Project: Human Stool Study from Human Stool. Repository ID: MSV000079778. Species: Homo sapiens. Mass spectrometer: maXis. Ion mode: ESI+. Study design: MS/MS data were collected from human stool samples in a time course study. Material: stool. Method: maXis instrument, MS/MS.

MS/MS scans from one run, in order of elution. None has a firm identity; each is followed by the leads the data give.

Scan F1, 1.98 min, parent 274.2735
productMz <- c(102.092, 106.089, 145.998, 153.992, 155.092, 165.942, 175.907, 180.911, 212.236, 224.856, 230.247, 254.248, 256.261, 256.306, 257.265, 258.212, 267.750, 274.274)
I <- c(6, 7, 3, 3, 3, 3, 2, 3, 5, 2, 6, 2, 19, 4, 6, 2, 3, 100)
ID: Ion formula probably C16H36NO2+.

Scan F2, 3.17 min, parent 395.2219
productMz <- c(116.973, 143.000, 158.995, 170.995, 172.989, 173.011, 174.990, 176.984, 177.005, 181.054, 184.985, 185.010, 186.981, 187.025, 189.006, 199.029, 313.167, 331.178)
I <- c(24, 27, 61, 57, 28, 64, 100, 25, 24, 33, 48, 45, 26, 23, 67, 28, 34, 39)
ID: Likely metal adduct ion. A better scan would help confirm this.

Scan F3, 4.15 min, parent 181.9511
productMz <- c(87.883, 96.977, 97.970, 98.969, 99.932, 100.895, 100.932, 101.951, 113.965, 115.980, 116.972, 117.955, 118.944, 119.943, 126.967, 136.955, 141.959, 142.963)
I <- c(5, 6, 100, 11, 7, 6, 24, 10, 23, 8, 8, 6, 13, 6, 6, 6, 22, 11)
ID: Likely inorganic or metal-containing ion.

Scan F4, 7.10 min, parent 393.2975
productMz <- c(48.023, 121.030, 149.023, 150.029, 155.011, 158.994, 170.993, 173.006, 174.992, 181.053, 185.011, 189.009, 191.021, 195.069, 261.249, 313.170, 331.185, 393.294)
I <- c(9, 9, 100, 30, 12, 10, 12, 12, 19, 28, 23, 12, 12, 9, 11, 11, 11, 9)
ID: Ion formula probably C22H42NaO4+. A better scan would help confirm this. Much of the strong signal is not assigned to this ion.

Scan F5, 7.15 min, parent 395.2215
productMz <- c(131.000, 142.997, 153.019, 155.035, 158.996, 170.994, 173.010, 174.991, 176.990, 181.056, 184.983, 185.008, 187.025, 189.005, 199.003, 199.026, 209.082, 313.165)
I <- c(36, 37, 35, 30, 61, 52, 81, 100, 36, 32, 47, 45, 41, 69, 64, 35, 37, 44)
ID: Likely metal adduct ion. A better scan would help confirm this.

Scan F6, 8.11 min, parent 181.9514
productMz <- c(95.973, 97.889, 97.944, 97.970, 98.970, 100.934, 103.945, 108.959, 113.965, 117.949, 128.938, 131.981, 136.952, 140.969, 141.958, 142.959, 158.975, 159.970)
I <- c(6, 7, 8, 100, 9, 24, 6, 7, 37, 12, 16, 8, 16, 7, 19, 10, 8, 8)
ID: Likely inorganic or metal-containing ion.

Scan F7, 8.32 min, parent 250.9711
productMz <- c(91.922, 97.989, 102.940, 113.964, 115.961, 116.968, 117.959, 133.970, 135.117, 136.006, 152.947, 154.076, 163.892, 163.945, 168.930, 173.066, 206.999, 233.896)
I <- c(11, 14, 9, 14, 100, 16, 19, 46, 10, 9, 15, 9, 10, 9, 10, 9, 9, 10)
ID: Tentative formulas, best first: C7H8ClN2O2S2+, score 0.26.

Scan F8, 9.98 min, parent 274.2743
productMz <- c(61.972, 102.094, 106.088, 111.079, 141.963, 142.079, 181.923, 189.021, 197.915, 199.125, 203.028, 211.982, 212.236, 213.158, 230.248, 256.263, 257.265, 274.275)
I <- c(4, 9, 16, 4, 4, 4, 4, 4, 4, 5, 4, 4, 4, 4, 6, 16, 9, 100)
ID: Ion formula probably C16H36NO2+.
